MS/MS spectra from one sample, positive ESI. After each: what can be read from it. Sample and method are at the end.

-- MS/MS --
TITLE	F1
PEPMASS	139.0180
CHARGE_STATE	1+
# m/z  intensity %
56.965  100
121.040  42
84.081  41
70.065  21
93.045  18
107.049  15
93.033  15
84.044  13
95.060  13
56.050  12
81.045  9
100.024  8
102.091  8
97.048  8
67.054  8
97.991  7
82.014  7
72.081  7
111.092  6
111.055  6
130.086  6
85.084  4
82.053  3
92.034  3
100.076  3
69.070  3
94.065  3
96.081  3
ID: Likely inorganic or metal-containing ion. This scan alone may not settle the call. (p = 0.78). RT 2.2 min.

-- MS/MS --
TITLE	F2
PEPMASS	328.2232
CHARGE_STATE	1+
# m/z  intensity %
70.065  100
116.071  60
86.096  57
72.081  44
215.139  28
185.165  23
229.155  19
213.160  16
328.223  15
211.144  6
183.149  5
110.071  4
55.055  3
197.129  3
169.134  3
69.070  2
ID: [M+H]+ of C16H29N3O4; a weak lead is Leu-Val-Pro, CC(C)CC(N)C(=O)NC(C(=O)N1CCCC1C(=O)O)C(C)C or something close to it. Class: Carboxylic acids and derivatives. (p = 0.52). RT 2.2 min.
Structure candidates for C16H29N3O4 [M+H]+, most likely first: Ile-Val-Pro, CCC(C)C(N)C(=O)NC(C(=O)N1CCCC1C(=O)O)C(C)C 0.14; Leu-Val-Pro, CC(C)CC(N)C(=O)NC(C(=O)N1CCCC1C(=O)O)C(C)C 0.06; Val-Ile-Pro, CCC(C)C(NC(=O)C(N)C(C)C)C(=O)N1CCCC1C(=O)O 0.06; something else 0.74
Peak formulas, by exact mass: m/z 328.223 C16H30N3O4+ precursor; m/z 229.155 C11H21N2O3+; m/z 215.139 C10H19N2O3+; m/z 213.160 C11H21N2O2+; m/z 211.144 C11H19N2O2+; m/z 185.165 C10H21N2O+; m/z 183.149 C10H19N2O+; m/z 116.071 C5H10NO2+; m/z 86.096 C5H12N+; m/z 72.081 C4H10N+; m/z 70.065 C4H8N+

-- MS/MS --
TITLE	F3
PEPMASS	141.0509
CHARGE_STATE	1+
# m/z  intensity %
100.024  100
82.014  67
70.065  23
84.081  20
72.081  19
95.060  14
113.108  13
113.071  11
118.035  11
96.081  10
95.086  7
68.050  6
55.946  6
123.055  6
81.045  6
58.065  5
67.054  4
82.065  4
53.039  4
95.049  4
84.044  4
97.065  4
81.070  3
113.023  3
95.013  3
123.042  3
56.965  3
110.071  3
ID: Not annotated. RT 2.2 min.

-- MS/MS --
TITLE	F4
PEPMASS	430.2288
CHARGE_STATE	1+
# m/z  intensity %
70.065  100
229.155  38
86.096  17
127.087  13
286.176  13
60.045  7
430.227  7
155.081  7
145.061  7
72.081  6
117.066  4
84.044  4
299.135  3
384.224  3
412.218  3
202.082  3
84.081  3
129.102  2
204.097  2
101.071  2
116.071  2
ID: Ion C18H32N5O7+, likely [M+H]+ of C18H31N5O7; structure open. (p = 0.79). RT 2.2 min.
Peak formulas, by exact mass: m/z 430.227 C18H32N5O7+ precursor; m/z 286.176 C13H24N3O4+; m/z 229.155 C11H21N2O3+; m/z 155.081 C7H11N2O2+; m/z 145.061 C5H9N2O3+; m/z 127.087 C6H11N2O+; m/z 117.066 C4H9N2O2+; m/z 86.096 C5H12N+; m/z 72.081 C4H10N+; m/z 70.065 C4H8N+; m/z 60.045 C2H6NO+

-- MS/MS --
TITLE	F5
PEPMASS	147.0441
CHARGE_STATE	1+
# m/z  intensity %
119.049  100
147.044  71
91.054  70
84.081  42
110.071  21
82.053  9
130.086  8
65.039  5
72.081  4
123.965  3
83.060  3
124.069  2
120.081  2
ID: Precursor loses CO to 119.049. Small ions: 91.054 C7H7+, 84.081 C5H10N+. RT 2.2 min.

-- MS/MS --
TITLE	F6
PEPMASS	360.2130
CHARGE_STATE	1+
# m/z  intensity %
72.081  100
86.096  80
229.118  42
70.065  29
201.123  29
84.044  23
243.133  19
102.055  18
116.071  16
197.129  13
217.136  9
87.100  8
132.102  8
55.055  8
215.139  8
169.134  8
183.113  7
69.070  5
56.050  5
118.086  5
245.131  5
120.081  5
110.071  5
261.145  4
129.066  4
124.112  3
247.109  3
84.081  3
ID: Ion C16H30N3O6+, likely [M+H]+ of C16H29N3O6; structure open. (p = 0.98). RT 2.2 min.
Structure candidates for C16H29N3O6 [M+H]+, most likely first: Val-Glu-Ile, CCC(C)C(NC(=O)C(CCC(=O)O)NC(=O)C(N)C(C)C)C(=O)O 0.07; Glu-Val-Ile, CCC(C)C(NC(=O)C(NC(=O)C(N)CCC(=O)O)C(C)C)C(=O)O 0.03; something else 0.90
Peak formulas, by exact mass: m/z 243.133 C11H19N2O4+; m/z 229.118 C10H17N2O4+; m/z 215.139 C10H19N2O3+; m/z 201.123 C9H17N2O3+; m/z 197.129 C10H17N2O2+; m/z 183.113 C9H15N2O2+; m/z 169.134 C9H17N2O+; m/z 132.102 C6H14NO2+; m/z 120.081 C8H10N+; m/z 118.086 C5H12NO2+; m/z 116.071 C5H10NO2+; m/z 110.071 C5H8N3+; m/z 102.055 C4H8NO2+; m/z 86.096 C5H12N+; m/z 84.044 C4H6NO+; m/z 72.081 C4H10N+; m/z 70.065 C4H8N+; m/z 69.070 C5H9+; m/z 56.050 C3H6N+; m/z 55.055 C4H7+

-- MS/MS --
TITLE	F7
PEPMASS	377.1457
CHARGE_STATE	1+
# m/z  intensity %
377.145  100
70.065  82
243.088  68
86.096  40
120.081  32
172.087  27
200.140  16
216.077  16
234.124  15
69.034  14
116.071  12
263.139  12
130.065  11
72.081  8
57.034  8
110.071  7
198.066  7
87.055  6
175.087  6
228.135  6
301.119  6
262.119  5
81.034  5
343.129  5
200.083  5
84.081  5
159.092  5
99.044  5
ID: [M+H]+ of C17H20N4O6, probably Riboflavin, Cc1cc2nc3c(=O)[nH]c(=O)nc-3n(CC(O)C(O)C(O)CO)c2cc1C. Class: Pteridines and derivatives. (p = 0.85). RT 2.2 min.
Structure candidates for C17H20N4O6 [M+H]+, most likely first: Riboflavin, Cc1cc2nc3c(=O)[nH]c(=O)nc-3n(CC(O)C(O)C(O)CO)c2cc1C 0.85; something else 0.15
Peak formulas, by exact mass: m/z 377.145 C17H21N4O6+ precursor; m/z 301.119 C16H17N2O4+; m/z 263.139 C14H19N2O3+; m/z 262.119 C13H16N3O3+; m/z 243.088 C12H11N4O2+ (*n1c2nc(=O)[nH]c(=O)c-2nc2cc(C)c(C)cc21); m/z 234.124 C12H16N3O2+; m/z 216.077 C11H10N3O2+; m/z 198.066 C11H8N3O+; m/z 175.087 C10H11N2O+; m/z 172.087 C10H10N3+; m/z 159.092 C10H11N2+; m/z 130.065 C9H8N+; m/z 120.081 C8H10N+; m/z 116.071 C5H10NO2+; m/z 110.071 C5H8N3+; m/z 99.044 C5H7O2+; m/z 87.055 C3H7N2O+; m/z 86.096 C5H12N+; m/z 84.081 C5H10N+; m/z 81.034 C5H5O+; m/z 72.081 C4H10N+; m/z 70.065 C4H8N+; m/z 69.034 C4H5O+; m/z 57.034 C3H5O+

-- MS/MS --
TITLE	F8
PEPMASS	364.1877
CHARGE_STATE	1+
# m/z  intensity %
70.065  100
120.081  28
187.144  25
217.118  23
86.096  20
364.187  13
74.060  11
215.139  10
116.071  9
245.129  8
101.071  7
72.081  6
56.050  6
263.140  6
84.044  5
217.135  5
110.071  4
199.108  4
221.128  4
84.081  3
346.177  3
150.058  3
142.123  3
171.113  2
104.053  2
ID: Ion C18H26N3O5+, likely [M+H]+ of C18H25N3O5; structure open. (p = 0.75). RT 2.2 min.
Peak formulas, by exact mass: m/z 364.187 C18H26N3O5+ precursor; m/z 263.140 C14H19N2O3+; m/z 245.129 C14H17N2O2+; m/z 217.118 C9H17N2O4+; m/z 215.139 C10H19N2O3+; m/z 199.108 C9H15N2O3+; m/z 187.144 C9H19N2O2+; m/z 120.081 C8H10N+; m/z 116.071 C5H10NO2+; m/z 110.071 C5H8N3+; m/z 101.071 C4H9N2O+; m/z 86.096 C5H12N+; m/z 84.044 C4H6NO+; m/z 74.060 C3H8NO+; m/z 72.081 C4H10N+; m/z 70.065 C4H8N+; m/z 56.050 C3H6N+

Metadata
Sample origin: Mus musculus
MS platform: Q Exactive
This injection: treatment: uninfected control; time: 89 days post infection; method: C8 reverse phase, positive mode, Q Exactive ddMS2; material: small intestine contents
Dataset: Mice GIMap Small-Intestine Positive
Repository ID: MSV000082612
